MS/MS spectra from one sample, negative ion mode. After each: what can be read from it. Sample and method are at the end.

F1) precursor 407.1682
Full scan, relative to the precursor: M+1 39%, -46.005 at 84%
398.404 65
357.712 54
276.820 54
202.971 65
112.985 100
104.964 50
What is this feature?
Best ion formula, uncertain: C19H26F3O6-. This ion alone may not settle the call. Some main peaks are unassigned, so the spectrum may be mixed. RT 1188 s. CE 25.

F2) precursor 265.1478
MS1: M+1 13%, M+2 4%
265.148 100 C12H25O4S- precursor
180.032 1
164.835 1
162.837 1
110.942 1
96.959 6 HO4S-
Which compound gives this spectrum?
[M-H]- of C12H26O4S; probably Dodecyl sulfate, CCCCCCCCCCCCOS(=O)(=O)O or a near isomer. A better scan would help confirm this. RT 1187 s. CE 25.
Structure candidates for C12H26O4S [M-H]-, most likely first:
  Dodecyl sulfate, CCCCCCCCCCCCOS(=O)(=O)O (79%)
  other (21%)

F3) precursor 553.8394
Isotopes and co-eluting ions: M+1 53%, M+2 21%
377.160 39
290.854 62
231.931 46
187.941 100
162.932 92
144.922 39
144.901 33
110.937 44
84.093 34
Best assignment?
Reads as inorganic or metal-containing ion. RT 1191 s. CE 25.

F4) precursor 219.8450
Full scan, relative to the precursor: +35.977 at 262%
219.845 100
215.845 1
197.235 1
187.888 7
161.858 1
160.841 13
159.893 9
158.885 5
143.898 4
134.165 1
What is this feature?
Reads as inorganic or metal-containing ion. RT 1189 s. CE 25.

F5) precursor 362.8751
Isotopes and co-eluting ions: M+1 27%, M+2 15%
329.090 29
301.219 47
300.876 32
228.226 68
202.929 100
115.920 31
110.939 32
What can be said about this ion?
Reads as inorganic or metal-containing ion. A better scan would help confirm this. RT 1189 s. CE 25.

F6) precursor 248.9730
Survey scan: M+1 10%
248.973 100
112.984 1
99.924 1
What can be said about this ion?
Reads as inorganic or metal-containing ion. A better scan would help confirm this. RT 1183 s. CE 25.

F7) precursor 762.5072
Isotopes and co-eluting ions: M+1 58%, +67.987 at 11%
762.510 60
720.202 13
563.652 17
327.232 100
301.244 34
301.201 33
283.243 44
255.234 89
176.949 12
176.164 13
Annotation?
C43H73NO8P-; most likely C43H74NO8P as [M-H]-. No structure assigned. RT 1186 s. CE 25.

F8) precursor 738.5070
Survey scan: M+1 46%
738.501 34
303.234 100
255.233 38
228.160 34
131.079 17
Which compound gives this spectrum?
Best ion formula, uncertain: C41H73NO8P-. RT 1183 s. CE 25.

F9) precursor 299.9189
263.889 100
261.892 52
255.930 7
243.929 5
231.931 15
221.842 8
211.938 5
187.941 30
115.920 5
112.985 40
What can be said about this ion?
Reads as inorganic or metal-containing ion. The spectrum may be mixed. RT 1188 s. CE 25.

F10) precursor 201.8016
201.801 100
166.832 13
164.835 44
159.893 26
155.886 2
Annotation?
Reads as inorganic or metal-containing ion. RT 1181 s. CE 25.

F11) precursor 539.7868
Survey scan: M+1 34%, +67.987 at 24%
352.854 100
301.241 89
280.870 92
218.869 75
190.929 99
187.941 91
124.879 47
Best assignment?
Reads as inorganic or metal-containing ion. RT 1184 s. CE 25.

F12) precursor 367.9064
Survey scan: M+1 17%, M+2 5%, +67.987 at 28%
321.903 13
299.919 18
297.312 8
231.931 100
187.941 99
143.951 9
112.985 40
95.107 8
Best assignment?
Reads as inorganic or metal-containing ion. RT 1190 s. CE 25.

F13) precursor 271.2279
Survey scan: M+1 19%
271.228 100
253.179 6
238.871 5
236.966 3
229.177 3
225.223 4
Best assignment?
Best ion formula, uncertain: C16H31O3-. RT 1182 s. CE 25.

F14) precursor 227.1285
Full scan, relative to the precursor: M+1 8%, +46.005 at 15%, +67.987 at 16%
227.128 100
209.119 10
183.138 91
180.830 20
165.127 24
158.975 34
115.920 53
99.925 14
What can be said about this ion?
A weak lead: FA 12:2;O2, C12H20O4, [M-H]-. RT 1188 s. CE 25.

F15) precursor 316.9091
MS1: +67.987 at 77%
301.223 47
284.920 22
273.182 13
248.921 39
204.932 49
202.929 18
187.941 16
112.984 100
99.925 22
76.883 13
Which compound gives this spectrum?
Reads as inorganic or metal-containing ion. RT 1187 s. CE 25.

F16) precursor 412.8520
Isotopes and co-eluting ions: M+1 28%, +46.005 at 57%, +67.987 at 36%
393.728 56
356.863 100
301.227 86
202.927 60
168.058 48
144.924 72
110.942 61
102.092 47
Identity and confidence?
Reads as inorganic or metal-containing ion. RT 1187 s. CE 25.

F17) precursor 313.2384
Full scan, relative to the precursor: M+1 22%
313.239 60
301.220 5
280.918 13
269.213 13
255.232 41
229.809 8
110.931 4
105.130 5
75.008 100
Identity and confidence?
C18H33O4-; most likely C18H34O4 as [M-H]-. No structure assigned. RT 1182 s. CE 25.

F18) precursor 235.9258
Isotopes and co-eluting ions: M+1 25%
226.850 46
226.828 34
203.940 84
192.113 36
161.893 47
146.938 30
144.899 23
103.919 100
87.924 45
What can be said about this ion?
Reads as inorganic or metal-containing ion. RT 1184 s. CE 25.

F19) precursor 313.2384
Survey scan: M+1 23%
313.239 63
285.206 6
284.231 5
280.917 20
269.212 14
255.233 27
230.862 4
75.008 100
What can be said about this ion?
C18H33O4-; most likely C18H34O4 as [M-H]-. No structure assigned. RT 1190 s. CE 25.

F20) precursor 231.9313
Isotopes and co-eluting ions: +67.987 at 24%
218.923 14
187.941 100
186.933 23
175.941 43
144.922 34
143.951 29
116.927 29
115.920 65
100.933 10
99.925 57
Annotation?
Reads as inorganic or metal-containing ion. RT 1182 s. CE 25.

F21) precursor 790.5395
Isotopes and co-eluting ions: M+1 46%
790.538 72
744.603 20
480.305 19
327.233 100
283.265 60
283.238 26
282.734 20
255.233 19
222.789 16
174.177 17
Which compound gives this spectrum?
C45H77NO8P-; most likely C45H78NO8P as [M-H]-. No structure assigned. RT 1191 s. CE 25.

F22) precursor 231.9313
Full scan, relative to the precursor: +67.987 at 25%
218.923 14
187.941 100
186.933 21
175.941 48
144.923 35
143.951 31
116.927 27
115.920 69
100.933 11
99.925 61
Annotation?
Reads as inorganic or metal-containing ion. RT 1189 s. CE 25.

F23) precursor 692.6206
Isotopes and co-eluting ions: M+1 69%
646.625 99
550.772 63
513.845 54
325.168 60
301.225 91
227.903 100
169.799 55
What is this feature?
Reads as inorganic or metal-containing ion. RT 1181 s. CE 25.

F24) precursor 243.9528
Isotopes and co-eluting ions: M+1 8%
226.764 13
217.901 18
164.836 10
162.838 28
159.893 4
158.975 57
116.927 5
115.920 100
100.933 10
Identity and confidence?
Reads as inorganic or metal-containing ion. RT 1191 s. CE 25.

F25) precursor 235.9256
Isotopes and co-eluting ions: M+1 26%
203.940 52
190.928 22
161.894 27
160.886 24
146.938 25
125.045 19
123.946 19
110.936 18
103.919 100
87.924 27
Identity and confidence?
Reads as inorganic or metal-containing ion. RT 1191 s. CE 25.

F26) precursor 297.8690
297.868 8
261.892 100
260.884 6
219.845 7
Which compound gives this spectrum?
Reads as inorganic or metal-containing ion. RT 1187 s. CE 25.

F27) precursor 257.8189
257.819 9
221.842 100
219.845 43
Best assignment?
Reads as inorganic or metal-containing ion. A better scan would help confirm this. RT 1187 s. CE 25.

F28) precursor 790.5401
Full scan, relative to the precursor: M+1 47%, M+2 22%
790.539 67 C45H77NO8P- precursor
715.971 16
554.410 16 C32H59O5P-•
480.309 27 C23H47NO7P-
327.232 100 C22H31O2-
301.222 30
283.264 57 C18H35O2-
283.237 27
226.768 44
163.852 17
What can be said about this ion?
C45H77NO8P-; most likely C45H78NO8P as [M-H]-. No structure assigned. Likely class: Glycerophospholipids. RT 1183 s. CE 25.

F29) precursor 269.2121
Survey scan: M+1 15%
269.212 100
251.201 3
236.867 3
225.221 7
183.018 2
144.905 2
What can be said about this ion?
Ion formula C16H29O3-; adduct and structure open. RT 1188 s. CE 25.

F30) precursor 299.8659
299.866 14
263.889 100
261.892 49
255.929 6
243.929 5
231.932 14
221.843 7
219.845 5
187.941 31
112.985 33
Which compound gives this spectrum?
Reads as inorganic or metal-containing ion. RT 1186 s. CE 25.

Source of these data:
Species: Mus musculus
MS platform: Thermo Q Exactive Plus Orbitrap
Preparation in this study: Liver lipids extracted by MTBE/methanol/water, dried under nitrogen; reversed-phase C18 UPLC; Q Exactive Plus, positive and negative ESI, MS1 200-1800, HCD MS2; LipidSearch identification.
Sample metadata: material: liver; time: 3 h NAC; method: negative mode, reversed phase C18; genotype: wild type; treatment: 24 h fasting then N-acetylcysteine
Project: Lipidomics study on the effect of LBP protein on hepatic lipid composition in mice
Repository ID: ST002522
